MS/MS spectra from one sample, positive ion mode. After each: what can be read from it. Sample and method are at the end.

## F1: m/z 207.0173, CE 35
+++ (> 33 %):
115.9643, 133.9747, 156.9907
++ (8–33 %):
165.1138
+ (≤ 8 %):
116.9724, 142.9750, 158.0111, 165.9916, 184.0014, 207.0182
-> Reads as inorganic or metal-containing ion. This scan alone may not settle the call. (p = 0.78). RT = 27.1 min

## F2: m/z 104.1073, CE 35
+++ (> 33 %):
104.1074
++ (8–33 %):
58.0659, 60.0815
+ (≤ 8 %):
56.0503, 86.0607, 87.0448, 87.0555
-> Tentatively Choline, C[N+](C)(C)CCO or a related isomer (C5H14NO, [M]+). Likely class: Organonitrogen compounds. (p = 0.60). RT = 27.1 min.
Peak assignments: 56.0503 C3H6N+ loss of C2H8O; 58.0659 C3H8N+ loss of C2H6O; 60.0815 C3H10N+ loss of C2H4O; 104.1074 C5H14NO+ precursor
Possible structures for C5H14NO [M]+ (probability): Choline, C[N+](C)(C)CCO: 45%; not listed: 55%

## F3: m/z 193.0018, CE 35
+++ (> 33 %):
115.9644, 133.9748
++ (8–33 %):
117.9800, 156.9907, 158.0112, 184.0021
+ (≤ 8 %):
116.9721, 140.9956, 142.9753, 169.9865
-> Reads as inorganic or metal-containing ion. (p = 0.80). RT = 27.1 min

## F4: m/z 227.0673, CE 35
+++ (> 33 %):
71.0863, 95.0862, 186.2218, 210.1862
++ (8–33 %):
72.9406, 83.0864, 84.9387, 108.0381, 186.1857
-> By mass alone: 83.0864 C6H11+, 71.0863 C5H11+. RT = 27.2 min

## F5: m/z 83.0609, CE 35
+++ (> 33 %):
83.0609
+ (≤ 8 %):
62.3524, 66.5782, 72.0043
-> Best ion formula, uncertain: C4H7N2+. Another ion of the same compound would help confirm this. RT = 27.2 min

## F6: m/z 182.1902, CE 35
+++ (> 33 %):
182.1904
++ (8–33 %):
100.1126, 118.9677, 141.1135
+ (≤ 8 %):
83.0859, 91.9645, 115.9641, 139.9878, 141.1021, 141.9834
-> Best ion formula, uncertain: C12H24N+. RT = 27.2 min

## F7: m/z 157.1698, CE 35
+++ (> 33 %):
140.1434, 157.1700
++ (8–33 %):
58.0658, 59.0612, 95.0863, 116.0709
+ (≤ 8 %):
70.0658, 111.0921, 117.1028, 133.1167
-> C9H21N2+; most likely C9H20N2 as [M+H]+. No structure assigned. (p = 0.85) The spectrum may be mixed. RT = 27.3 min.
Peak assignments: 58.0658 C3H8N+ loss of C6H13N; 59.0612 C2H7N2+ loss of C7H14; 70.0658 C4H8N+ loss of C5H13N; 140.1434 C9H18N+ loss of NH3; 157.1700 C9H21N2+ precursor

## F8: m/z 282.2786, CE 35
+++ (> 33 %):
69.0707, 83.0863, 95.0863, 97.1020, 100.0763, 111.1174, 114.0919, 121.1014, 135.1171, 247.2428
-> C18H36NO+; most likely C18H35NO as [M+H]+. No structure assigned. Likely class: Fatty Acyls. (p = 0.72). RT = 27.3 min.
Peak assignments: 69.0707 C5H9+; 83.0863 C6H11+; 95.0863 C7H11+; 97.1020 C7H13+; 100.0763 C5H10NO+; 111.1174 C8H15+; 114.0919 C6H12NO+; 121.1014 C9H13+; 135.1171 C10H15+; 247.2428 C18H31+ loss of H2O + NH3

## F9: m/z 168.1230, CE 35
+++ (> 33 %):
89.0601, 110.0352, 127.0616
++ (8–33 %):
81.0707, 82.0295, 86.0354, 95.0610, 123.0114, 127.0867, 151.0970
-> Composition C6H18NO4+; not identified further. The spectrum may be mixed. RT = 27.3 min

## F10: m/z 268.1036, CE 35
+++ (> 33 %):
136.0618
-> Composition C10H14N5O4+; not identified further. (p = 0.98). RT = 27.4 min.
Peak assignments: 136.0618 C5H6N5+
Possible structures for C10H13N5O4 [M+H]+ (probability): Adenosine, Nc1ncnc2c1ncn2C1OC(CO)C(O)C1O: 27%; 2-(hydroxymethyl)-5-(2-imino-1H-purin-9-yl)oxolane-3,4-diol, N=c1nc2c(c[nH]1)ncn2C1OC(CO)C(O)C1O: 3%; not listed: 70%

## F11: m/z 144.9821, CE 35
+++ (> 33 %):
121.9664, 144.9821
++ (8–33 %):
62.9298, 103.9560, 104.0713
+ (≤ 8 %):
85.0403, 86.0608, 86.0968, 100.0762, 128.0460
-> Reads as inorganic or metal-containing ion. (p = 0.80). RT = 27.4 min

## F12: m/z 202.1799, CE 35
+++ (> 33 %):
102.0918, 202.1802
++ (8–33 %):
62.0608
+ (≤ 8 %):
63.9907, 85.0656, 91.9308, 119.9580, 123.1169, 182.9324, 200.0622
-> Tentatively 4-Hydroxy-1-(2-hydroxyethyl)-2,2,6,6-tetramethylpiperidine, CC1(C)CC(O)CC(C)(C)N1CCO or a related isomer (C11H23NO2, [M+H]+). Likely class: Piperidines. (p = 0.52). RT = 27.4 min.
Peak assignments: 62.0608 C2H8NO+; 85.0656 C5H9O+; 102.0918 C5H12NO+; 123.1169 C9H15+ loss of C2H9NO2; 202.1802 C11H24NO2+ precursor
Possible structures for C11H23NO2 [M+H]+ (probability): 4-Hydroxy-1-(2-hydroxyethyl)-2,2,6,6-tetramethylpiperidine, CC1(C)CC(O)CC(C)(C)N1CCO: 39%; 1-(2-hydroxyethyl)-2,2,5,6-tetramethylpiperidin-4-ol, CC1C(O)CC(C)(C)N(CCO)C1C: 4%; 1-(2-hydroxyethyl)-2,2,5,5-tetramethylpiperidin-4-ol, CC1(C)CN(CCO)C(C)(C)CC1O: 4%; not listed: 53%

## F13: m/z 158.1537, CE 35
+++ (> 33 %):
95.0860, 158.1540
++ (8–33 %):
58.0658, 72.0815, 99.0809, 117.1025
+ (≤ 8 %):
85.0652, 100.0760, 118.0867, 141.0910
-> C9H20NO+; most likely C9H19NO as [M+H]+. No structure assigned. (p = 0.71) The spectrum may be mixed. RT = 27.4 min.
Peak assignments: 58.0658 C3H8N+; 72.0815 C4H10N+ loss of C5H10O; 85.0652 C5H9O+ loss of C4H11N; 95.0860 C7H11+ loss of C2H9NO; 99.0809 C6H11O+ loss of C3H9N; 100.0760 C5H10NO+ loss of C4H10; 158.1540 C9H20NO+ precursor

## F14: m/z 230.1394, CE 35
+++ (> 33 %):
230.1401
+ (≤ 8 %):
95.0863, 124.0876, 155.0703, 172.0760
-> Best ion formula, uncertain: C12H16N5+. Another ion of the same compound would help confirm this. (p = 0.67). RT = 27.5 min.
Peak assignments: 95.0863 C7H11+; 124.0876 C6H10N3+; 230.1401 C12H16N5+ precursor

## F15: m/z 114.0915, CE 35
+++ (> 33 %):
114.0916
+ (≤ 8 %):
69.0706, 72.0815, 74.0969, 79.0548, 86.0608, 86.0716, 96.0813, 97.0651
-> Composition C6H12NO+; not identified further. This scan alone may not settle the call. (p = 0.98). RT = 27.6 min.
Peak assignments: 69.0706 C5H9+ loss of CH3NO; 72.0815 C4H10N+ loss of C2H2O; 79.0548 C6H7+ loss of H2O + NH3; 86.0608 C4H8NO+ loss of C2H4; 96.0813 C6H10N+ loss of H2O; 97.0651 C6H9O+ loss of NH3; 114.0916 C6H12NO+ precursor

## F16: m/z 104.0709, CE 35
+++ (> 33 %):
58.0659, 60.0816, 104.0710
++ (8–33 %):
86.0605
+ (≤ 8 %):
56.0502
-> C4H10NO2+; most likely C4H9NO2 as [M+H]+. No structure assigned. (p = 0.78). RT = 27.6 min.
Peak assignments: 56.0502 C3H6N+ loss of CH4O2; 58.0659 C3H8N+ loss of CH2O2; 60.0816 C3H10N+ loss of CO2; 86.0605 C4H8NO+ loss of H2O; 104.0710 C4H10NO2+ precursor
Possible structures for C4H9NO2 [M+H]+ (probability): 3-amino-1-hydroxybutan-2-one, CC(N)C(=O)CO: 5%; N-Ethylglycine, CCNCC(=O)O: 4%; Dimethylglycine, CN(C)CC(=O)O: 4%; not listed: 87%

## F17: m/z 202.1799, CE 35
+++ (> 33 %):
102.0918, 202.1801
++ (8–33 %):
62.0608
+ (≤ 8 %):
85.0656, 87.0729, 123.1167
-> Tentatively 4-Hydroxy-1-(2-hydroxyethyl)-2,2,6,6-tetramethylpiperidine, CC1(C)CC(O)CC(C)(C)N1CCO or a related isomer (C11H23NO2, [M+H]+). Likely class: Piperidines. (p = 0.53). RT = 27.8 min.
Peak assignments: 62.0608 C2H8NO+; 85.0656 C5H9O+; 102.0918 C5H12NO+; 123.1167 C9H15+ loss of C2H9NO2; 202.1801 C11H24NO2+ precursor
Possible structures for C11H23NO2 [M+H]+ (probability): 4-Hydroxy-1-(2-hydroxyethyl)-2,2,6,6-tetramethylpiperidine, CC1(C)CC(O)CC(C)(C)N1CCO: 39%; 1-(2-hydroxyethyl)-2,2,5,6-tetramethylpiperidin-4-ol, CC1C(O)CC(C)(C)N(CCO)C1C: 4%; 1-(2-hydroxyethyl)-2,2,5,5-tetramethylpiperidin-4-ol, CC1(C)CN(CCO)C(C)(C)CC1O: 4%; not listed: 53%

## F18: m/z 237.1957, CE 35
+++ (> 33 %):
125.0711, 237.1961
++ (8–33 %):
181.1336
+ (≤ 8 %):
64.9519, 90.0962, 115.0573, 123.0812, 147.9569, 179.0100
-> Losses from the precursor: C4H8 to 181.1336. Formula candidates: C14H25N2O+, score 0.42. RT = 27.8 min

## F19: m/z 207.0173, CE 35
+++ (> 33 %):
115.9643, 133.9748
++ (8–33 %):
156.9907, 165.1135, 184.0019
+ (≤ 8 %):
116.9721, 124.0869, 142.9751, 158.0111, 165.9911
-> Reads as inorganic or metal-containing ion. This scan alone may not settle the call. (p = 0.78). RT = 27.8 min

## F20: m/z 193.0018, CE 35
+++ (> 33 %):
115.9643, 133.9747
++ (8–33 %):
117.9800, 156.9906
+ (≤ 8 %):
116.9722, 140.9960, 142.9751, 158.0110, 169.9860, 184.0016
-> Reads as inorganic or metal-containing ion. (p = 0.80). RT = 27.9 min

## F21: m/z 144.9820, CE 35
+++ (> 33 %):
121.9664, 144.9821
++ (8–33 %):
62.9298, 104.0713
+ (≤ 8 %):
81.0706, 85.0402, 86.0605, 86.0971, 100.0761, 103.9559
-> Reads as inorganic or metal-containing ion. (p = 0.80). RT = 27.9 min

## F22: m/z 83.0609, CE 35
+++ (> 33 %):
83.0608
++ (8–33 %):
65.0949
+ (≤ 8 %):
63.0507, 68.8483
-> Composition C4H7N2+; not identified further. Possibly formed in the source. RT = 27.9 min

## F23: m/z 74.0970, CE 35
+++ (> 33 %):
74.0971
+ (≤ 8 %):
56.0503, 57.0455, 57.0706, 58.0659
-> Best ion formula, uncertain: C4H12N+. Likely class: Organonitrogen compounds. (p = 0.83). RT = 27.9 min.
Peak assignments: 57.0706 C4H9+ loss of NH3; 58.0659 C3H8N+ loss of CH4; 74.0971 C4H12N+ precursor
Possible structures for C4H11N [M+H]+ (probability): N-Butylamine, CCCCN: 30%; Isobutylamine, CC(C)CN: 20%; Sec-Butylamine, CCC(C)N: 9%; Diethylamine, CCNCC: 6%; Tert-Butylamine, CC(C)(C)N: 4%; not listed: 31%

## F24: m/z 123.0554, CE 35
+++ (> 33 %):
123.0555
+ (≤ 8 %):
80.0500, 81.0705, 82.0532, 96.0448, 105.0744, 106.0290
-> Tentatively Nicotinamide, NC(=O)c1cccnc1 or a related isomer (C6H6N2O, [M+H]+). Likely class: Pyridines and derivatives. (p = 0.61). RT = 28.0 min.
Peak assignments: 80.0500 C5H6N+ loss of HNCO; 96.0448 C5H6NO+ loss of HCN; 106.0290 C6H4NO+ loss of NH3; 123.0555 C6H7N2O+ precursor
Possible structures for C6H6N2O [M+H]+ (probability): Nicotinamide, NC(=O)c1cccnc1: 44%; Isonicotinamide, NC(=O)c1ccncc1: 5%; not listed: 51%

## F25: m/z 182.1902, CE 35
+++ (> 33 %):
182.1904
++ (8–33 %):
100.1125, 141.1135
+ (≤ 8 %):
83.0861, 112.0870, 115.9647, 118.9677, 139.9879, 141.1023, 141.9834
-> Best ion formula, uncertain: C12H24N+. RT = 28.0 min

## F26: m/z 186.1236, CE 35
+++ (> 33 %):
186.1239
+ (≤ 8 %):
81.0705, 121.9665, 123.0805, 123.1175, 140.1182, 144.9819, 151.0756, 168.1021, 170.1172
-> Losses from the precursor: CH2O2 to 140.1182. RT = 28.0 min
